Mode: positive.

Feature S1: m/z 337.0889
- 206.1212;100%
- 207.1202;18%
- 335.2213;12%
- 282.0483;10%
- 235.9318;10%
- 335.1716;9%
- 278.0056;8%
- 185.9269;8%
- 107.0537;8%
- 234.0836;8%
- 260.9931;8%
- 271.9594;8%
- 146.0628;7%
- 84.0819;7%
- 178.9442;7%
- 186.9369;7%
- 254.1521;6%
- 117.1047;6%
Fragments with one fitting formula: 117.1047 C5H13N2O+, 84.0819 C5H10N+. No confident formula. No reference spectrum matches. Observed at 1.7 min.

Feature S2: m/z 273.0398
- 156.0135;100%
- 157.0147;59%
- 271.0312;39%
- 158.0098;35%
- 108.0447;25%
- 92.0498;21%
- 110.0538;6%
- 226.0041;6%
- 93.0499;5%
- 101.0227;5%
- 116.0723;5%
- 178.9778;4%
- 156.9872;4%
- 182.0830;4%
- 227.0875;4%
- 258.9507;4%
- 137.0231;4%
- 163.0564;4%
Ion C10H13N2O3S2+, likely [M+H]+ of C10H12N2O3S2; structure open. Class: Benzene and substituted derivatives. Observed at 2.3 min.
Chance of each structure for C10H12N2O3S2 [M+H]+: Nc1ccc(S(=O)(=O)NC2CCSC2=O)cc1 (in silico) (0.18) | something else (0.82)
Annotated peaks: 92.0498 C6H6N+ | 93.0499 C2H9N2S+ | 101.0227 C4H5O3+ | 108.0447 C6H6NO+ | 116.0723 C5H10NO2+ | 156.0135 C6H6NO2S+ | 157.0147 C7H9S2+ | 158.0098 C6H8NS2+ | 182.0830 C9H12NO3+ (loss of CHNS2)

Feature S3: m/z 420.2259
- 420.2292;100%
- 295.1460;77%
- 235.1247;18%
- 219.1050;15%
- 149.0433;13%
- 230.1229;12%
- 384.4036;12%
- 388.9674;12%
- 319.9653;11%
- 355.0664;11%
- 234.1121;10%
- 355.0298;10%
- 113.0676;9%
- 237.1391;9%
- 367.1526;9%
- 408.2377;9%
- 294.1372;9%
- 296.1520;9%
Best ion formula, uncertain: C25H30N3O3+. This scan alone may not settle the call. Observed at 3.5 min.

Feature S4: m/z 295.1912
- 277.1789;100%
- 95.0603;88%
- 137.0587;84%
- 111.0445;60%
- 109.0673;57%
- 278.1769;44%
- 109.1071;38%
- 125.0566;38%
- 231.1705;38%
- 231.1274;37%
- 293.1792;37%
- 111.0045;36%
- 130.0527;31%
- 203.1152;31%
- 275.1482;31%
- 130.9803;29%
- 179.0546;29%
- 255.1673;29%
Composition C17H27O4+; not identified further. This scan alone may not settle the call. Observed at 4.6 min.

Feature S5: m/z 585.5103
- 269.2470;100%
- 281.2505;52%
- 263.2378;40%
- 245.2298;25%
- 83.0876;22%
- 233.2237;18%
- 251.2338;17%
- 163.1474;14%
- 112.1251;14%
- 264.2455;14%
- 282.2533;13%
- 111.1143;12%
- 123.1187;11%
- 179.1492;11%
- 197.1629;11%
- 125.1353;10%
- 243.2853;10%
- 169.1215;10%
Best ion formula, uncertain: C35H69O6+. Observed at 6.0 min.
Annotated peaks: 83.0876 C6H11+ | 123.1187 C9H15+ | 163.1474 C12H19+ | 169.1215 C10H17O2+ | 245.2298 C18H29+ | 263.2378 C18H31O+ | 269.2470 C17H33O2+ | 281.2505 C18H33O2+

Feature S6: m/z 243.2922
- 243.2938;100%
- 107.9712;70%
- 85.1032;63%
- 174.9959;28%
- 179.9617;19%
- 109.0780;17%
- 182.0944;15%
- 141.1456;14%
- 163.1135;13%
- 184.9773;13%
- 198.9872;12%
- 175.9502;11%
No confident formula. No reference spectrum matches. Observed at 10.1 min.

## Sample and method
Sample origin: Homo sapiens
Mass spectrometer: impact
Preparation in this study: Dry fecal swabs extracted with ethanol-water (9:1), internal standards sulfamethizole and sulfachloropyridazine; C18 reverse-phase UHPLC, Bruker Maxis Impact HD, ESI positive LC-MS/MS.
Clinical group: healthy
Method: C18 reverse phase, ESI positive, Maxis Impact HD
Material: feces
Extract: ethanol-water (9:1)
Time: day 12
Project: Malawi Legume Study
